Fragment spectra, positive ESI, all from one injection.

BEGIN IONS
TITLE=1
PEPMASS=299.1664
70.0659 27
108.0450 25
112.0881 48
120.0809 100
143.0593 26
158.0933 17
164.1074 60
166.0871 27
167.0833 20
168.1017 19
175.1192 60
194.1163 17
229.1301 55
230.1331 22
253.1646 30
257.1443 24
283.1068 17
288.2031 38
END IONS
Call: Fragments with one fitting formula: 70.0659 C4H8N+. Retention time: 3.7 min.

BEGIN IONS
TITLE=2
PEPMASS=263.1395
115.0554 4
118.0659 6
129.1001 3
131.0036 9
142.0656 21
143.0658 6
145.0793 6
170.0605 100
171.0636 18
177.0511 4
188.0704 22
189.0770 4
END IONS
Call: Formula candidates: C14H19N2O3+ (score 0.75, explains 52%). If C14H19N2O3+: main product ions: 188.0704 C11H10NO2+, 170.0605 C11H8NO+, 142.0656 C10H8N+, 118.0659 C8H8N+. Retention time: 2.5 min.

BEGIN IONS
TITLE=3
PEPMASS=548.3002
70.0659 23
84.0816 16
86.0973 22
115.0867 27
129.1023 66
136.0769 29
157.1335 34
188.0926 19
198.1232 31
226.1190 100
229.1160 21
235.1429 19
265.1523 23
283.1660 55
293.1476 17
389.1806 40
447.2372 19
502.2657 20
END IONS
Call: Fragments with one fitting formula: 129.1023 C6H13N2O+, 115.0867 C5H11N2O+, 86.0973 C5H12N+, 84.0816 C5H10N+, 70.0659 C4H8N+. Retention time: 3.9 min.

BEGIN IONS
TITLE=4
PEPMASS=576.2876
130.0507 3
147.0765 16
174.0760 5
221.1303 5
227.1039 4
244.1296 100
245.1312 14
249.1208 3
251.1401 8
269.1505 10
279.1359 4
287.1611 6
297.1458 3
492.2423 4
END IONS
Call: Likely formula C24H41N5O11 ([M+H]+, ion C24H42N5O11+). Retention time: 3.0 min.
Peak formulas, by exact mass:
- 287.1611 C13H23N2O5+
- 269.1505 C13H21N2O4+
- 251.1401 C13H19N2O3+
- 244.1296 C10H18N3O4+
- 227.1039 C10H15N2O4+
- 174.0760 C7H12NO4+
- 147.0765 C5H11N2O3+

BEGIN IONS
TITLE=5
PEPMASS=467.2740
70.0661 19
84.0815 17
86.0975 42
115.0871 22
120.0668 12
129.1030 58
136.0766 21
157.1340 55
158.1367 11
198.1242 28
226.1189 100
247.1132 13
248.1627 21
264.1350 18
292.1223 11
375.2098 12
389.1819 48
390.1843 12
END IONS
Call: Fragments with one fitting formula: 157.1340 C8H17N2O+, 136.0766 C8H10NO+, 129.1030 C6H13N2O+, 115.0871 C5H11N2O+, 84.0815 C5H10N+. Retention time: 3.9 min.

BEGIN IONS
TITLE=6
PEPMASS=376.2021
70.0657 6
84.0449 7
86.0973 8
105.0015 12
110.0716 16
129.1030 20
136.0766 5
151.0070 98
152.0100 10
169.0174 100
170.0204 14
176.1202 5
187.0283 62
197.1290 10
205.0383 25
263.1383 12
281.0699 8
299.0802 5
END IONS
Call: Fragments with one fitting formula: 136.0766 C8H10NO+, 129.1030 C6H13N2O+, 110.0716 C5H8N3+, 86.0973 C5H12N+, 84.0449 C4H6NO+, 70.0657 C4H8N+. Retention time: 3.9 min.

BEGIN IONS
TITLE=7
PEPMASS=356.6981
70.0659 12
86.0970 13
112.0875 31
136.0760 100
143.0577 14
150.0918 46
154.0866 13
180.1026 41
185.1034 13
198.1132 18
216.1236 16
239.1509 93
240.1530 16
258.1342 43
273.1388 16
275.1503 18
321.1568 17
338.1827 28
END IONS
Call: Fragments with one fitting formula: 154.0866 C8H12NO2+, 150.0918 C9H12NO+, 136.0760 C8H10NO+, 112.0875 C5H10N3+, 86.0970 C5H12N+, 70.0659 C4H8N+. Retention time: 3.5 min.

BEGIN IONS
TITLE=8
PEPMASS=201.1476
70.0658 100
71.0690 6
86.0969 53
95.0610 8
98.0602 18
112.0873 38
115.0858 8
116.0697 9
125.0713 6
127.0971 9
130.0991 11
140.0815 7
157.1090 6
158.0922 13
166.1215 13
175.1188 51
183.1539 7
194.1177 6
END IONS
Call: Fragments with one fitting formula: 158.0922 C6H12N3O2+, 157.1090 C6H13N4O+, 112.0873 C5H10N3+. Retention time: 3.6 min.

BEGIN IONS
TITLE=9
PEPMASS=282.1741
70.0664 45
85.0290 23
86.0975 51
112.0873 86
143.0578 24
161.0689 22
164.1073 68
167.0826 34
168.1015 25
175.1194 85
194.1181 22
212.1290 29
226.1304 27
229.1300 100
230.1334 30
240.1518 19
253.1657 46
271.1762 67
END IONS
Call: Fragments with one fitting formula: 112.0873 C5H10N3+. Retention time: 3.6 min.

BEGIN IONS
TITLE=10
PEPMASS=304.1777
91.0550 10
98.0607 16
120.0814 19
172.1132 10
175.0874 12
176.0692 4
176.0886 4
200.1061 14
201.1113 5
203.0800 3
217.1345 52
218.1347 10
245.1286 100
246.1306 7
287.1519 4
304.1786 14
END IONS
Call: Tentatively N=C(N)NCCCC1NC(=O)C(Cc2ccccc2)NC1=O or a related isomer (C15H21N5O2, [M+H]+). Class: Carboxylic acids and derivatives. Retention time: 2.0 min.
Structure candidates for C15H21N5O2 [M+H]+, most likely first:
- 60% N=C(N)NCCCC1NC(=O)C(Cc2ccccc2)NC1=O
- 40% something else
Peak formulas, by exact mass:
- 304.1786 precursor
- 287.1519 C15H19N4O2+
- 245.1286 C14H17N2O2+
- 217.1345 C13H17N2O+
- 200.1061 C11H12N4+•
- 175.0874 C10H11N2O+
- 172.1132 C12H14N+
- 120.0814 C8H10N+
- 98.0607 C5H8NO+
- 91.0550 C7H7+

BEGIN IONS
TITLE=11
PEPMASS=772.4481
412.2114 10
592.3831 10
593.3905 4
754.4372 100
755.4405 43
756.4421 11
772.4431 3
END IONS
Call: Likely formula C39H65NO14 ([M+H]+, ion C39H66NO14+). Retention time: 3.8 min.
Peak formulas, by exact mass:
- 772.4431 precursor
- 754.4372 C39H64NO13+
- 593.3905 C30H57O11+
- 412.2114 C24H30NO5+

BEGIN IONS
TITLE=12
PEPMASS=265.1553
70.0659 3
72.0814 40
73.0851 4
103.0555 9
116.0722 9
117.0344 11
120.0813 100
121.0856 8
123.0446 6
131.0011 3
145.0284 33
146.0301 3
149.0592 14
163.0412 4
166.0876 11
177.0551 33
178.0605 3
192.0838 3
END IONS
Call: [M+H]+ of C14H20N2O3; probably Phenylalanylvaline, CC(C)C(NC(=O)C(N)Cc1ccccc1)C(=O)O or a near isomer. Class: Carboxylic acids and derivatives. Retention time: 3.2 min.
Structure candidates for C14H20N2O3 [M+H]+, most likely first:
- 48% Phenylalanylvaline, CC(C)C(NC(=O)C(N)Cc1ccccc1)C(=O)O
- 52% something else
Peak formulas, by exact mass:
- 177.0551 C10H9O3+
- 166.0876 C9H12NO2+
- 149.0592 C9H9O2+
- 145.0284 C9H5O2+
- 123.0446 C7H7O2+
- 120.0813 C8H10N+
- 117.0344 C8H5O+
- 103.0555 C8H7+
- 72.0814 C4H10N+

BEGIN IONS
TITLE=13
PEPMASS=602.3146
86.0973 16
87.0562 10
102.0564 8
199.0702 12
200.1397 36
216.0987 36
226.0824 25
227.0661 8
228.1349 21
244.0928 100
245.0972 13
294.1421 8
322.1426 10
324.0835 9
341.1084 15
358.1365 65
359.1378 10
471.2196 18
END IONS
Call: Tentatively CC(C)CC(NC(=O)C(CC(C)C)NC(=O)C(CC(N)=O)NC(=O)C(CCC(=O)O)NC(=O)C(N)CC(N)=O)C(=O)O or a related isomer (C25H43N7O10, [M+H]+). Retention time: 3.9 min.
Structure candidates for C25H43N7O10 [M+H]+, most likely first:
- 18% CC(C)CC(NC(=O)C(CC(C)C)NC(=O)C(CC(N)=O)NC(=O)C(CCC(=O)O)NC(=O)C(N)CC(N)=O)C(=O)O
- 3% CCC(C)C(NC(=O)C(CC(N)=O)NC(=O)C(CCC(=O)O)NC(=O)C(N)CC(N)=O)C(=O)NC(CC(C)C)C(=O)O (in silico)
- 79% something else
Peak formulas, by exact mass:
- 471.2196 C19H31N6O8+
- 358.1365 C13H20N5O7+
- 322.1426 C16H16N7O+
- 294.1421 C9H20N5O6+
- 244.0928 C9H14N3O5+
- 228.1349 C10H18N3O3+
- 227.0661 C9H11N2O5+
- 226.0824 C9H12N3O4+
- 216.0987 C8H14N3O4+
- 200.1397 C9H18N3O2+
- 199.0702 C6H9N5O3+•
- 87.0562 C3H7N2O+
- 86.0973 C5H12N+

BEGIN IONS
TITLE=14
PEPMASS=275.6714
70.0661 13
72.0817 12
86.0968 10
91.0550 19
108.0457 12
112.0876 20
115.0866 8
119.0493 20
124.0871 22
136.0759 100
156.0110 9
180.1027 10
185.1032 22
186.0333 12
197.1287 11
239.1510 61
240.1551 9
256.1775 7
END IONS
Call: No confident match or formula. Retention time: 3.5 min.

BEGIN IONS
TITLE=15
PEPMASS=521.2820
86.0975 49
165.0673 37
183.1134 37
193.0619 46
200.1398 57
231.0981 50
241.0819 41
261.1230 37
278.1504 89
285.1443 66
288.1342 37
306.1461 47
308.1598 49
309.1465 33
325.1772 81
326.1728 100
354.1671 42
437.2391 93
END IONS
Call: Unknown. Retention time: 3.7 min.

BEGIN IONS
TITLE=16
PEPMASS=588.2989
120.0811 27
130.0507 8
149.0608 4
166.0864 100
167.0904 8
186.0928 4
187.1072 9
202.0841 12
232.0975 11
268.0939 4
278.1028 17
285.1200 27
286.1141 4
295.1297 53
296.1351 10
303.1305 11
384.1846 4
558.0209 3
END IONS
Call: Fragments with one fitting formula: 130.0507 C5H8NO3+, 120.0811 C8H10N+. Retention time: 2.8 min.

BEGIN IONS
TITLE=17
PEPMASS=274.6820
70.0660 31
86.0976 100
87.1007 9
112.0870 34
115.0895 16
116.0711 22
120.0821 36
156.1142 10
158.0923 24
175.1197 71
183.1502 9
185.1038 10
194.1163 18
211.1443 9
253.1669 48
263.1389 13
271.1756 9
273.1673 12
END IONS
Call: No confident match or formula. Retention time: 4.0 min.

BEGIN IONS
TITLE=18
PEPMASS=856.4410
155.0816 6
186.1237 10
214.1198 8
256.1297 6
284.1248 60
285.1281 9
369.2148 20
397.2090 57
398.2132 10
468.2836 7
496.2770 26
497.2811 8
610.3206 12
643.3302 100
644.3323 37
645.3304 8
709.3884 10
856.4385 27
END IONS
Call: Likely formula C37H61N9O14 ([M+H]+, ion C37H62N9O14+). Class: Carboxylic acids and derivatives. Retention time: 3.8 min.
Structure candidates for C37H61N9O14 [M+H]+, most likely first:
- 7% CCC(C)C(NC(=O)C(CCC(=O)O)NC(=O)CNC(=O)C1CCCN1C(=O)C(NC(=O)C(N)CC(N)=O)C(C)C)C(=O)NC(C(=O)NC(CCC(=O)O)C(=O)O)C(C)C (in silico)
- 4% CC(C)CC(NC(=O)C(CCC(=O)O)NC(=O)CNC(=O)C1CCCN1C(=O)C(NC(=O)C(N)CC(N)=O)C(C)C)C(=O)NC(C(=O)NC(CCC(=O)O)C(=O)O)C(C)C (in silico)
- 89% something else
Peak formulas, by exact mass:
- 856.4385 precursor
- 643.3302 C28H47N6O11+
- 284.1248 C12H18N3O5+
- 256.1297 C11H18N3O4+
- 214.1198 C9H16N3O3+
- 186.1237 C8H16N3O2+
- 155.0816 C7H11N2O2+

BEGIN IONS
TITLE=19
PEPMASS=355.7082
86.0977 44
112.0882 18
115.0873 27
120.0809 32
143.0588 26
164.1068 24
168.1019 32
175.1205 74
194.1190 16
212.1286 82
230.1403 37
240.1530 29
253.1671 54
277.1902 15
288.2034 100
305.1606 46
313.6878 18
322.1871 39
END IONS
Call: Fragments with one fitting formula: 120.0809 C8H10N+, 115.0873 C5H11N2O+. Retention time: 4.0 min.

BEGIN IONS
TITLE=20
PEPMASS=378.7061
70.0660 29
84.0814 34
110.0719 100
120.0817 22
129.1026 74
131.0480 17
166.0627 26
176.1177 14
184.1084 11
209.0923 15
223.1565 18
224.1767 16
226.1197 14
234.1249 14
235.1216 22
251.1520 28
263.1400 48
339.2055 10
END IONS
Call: Fragments with one fitting formula: 129.1026 C6H13N2O+, 120.0817 C8H10N+, 110.0719 C5H8N3+, 84.0814 C5H10N+. Retention time: 3.6 min.

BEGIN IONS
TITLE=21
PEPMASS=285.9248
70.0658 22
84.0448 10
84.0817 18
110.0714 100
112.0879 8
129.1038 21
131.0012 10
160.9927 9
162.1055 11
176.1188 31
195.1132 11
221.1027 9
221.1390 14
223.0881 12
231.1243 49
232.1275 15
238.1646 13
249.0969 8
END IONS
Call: Fragments with one fitting formula: 84.0448 C4H6NO+, 70.0658 C4H8N+. Retention time: 4.0 min.

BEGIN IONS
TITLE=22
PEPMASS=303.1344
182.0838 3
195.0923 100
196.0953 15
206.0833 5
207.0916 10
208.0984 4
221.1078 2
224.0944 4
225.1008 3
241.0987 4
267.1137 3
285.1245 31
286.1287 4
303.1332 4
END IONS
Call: Tentatively Aspergillspin B, OCC(O)C(O)CC(O)c1nccc2c1[nH]c1ccccc12 (C16H18N2O4, [M+H]+). Class: Harmala alkaloids. Retention time: 3.3 min.
Structure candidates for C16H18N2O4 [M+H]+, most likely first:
- 63% Aspergillspin B, OCC(O)C(O)CC(O)c1nccc2c1[nH]c1ccccc12
- 37% something else
Peak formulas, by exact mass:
- 303.1332 precursor
- 285.1245 C16H17N2O3+
- 207.0916 C14H11N2+
- 195.0923 C13H11N2+

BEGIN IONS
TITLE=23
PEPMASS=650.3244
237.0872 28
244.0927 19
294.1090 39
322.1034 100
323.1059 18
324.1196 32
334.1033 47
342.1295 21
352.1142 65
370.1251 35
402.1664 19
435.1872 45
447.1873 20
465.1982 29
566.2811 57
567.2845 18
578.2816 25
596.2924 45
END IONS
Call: Neutral losses: 3 H2O to 596.2924. Retention time: 3.9 min.

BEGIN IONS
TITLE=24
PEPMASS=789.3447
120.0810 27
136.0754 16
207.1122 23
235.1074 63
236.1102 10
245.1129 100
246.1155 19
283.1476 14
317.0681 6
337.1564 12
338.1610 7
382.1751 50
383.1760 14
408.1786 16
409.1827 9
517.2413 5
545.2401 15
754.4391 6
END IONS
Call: [M+H]+ of C40H48N6O11; probably CC(N)C(=O)NC(Cc1ccc(O)cc1)C(=O)NC(Cc1ccccc1)C(=O)NC(Cc1ccc(O)cc1)C(=O)N1CCCC1C(=O)NC(CCC(=O)O)C(=O)O or a near isomer. Class: Polypeptides. Retention time: 4.0 min.
Structure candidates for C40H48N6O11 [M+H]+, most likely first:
- 75% CC(N)C(=O)NC(Cc1ccc(O)cc1)C(=O)NC(Cc1ccccc1)C(=O)NC(Cc1ccc(O)cc1)C(=O)N1CCCC1C(=O)NC(CCC(=O)O)C(=O)O
- 25% something else
Peak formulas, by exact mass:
- 408.1786 C19H26N3O7+
- 337.1564 C20H21N2O3+
- 317.0681 C17H9N4O3+
- 207.1122 C9H13N5O+•
- 136.0754 C8H10NO+
- 120.0810 C8H10N+

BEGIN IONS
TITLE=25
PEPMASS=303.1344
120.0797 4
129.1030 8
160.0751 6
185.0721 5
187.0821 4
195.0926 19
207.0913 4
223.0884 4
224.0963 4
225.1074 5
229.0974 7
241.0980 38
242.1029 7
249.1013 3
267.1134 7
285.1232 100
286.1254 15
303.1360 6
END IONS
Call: Likely formula C16H18N2O4 ([M+H]+, ion C16H19N2O4+). Retention time: 3.3 min.
Peak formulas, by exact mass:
- 303.1360 precursor
- 285.1232 C16H17N2O3+
- 267.1134 C16H15N2O2+
- 241.0980 C14H13N2O2+
- 229.0974 C13H13N2O2+
- 195.0926 C13H11N2+
- 185.0721 C11H9N2O+
- 129.1030 C6H13N2O+

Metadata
Source given for the study: food metagenome
Acquired on: maXis
Study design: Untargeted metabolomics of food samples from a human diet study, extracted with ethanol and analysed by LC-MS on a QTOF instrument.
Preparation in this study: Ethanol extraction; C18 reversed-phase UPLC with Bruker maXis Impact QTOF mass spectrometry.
Method: C18 RP-UPLC, Bruker maXis Impact QTOF
Extract: ethanol
Material: food
Data set: ONR - Human Diet - QTOF
Tags: food
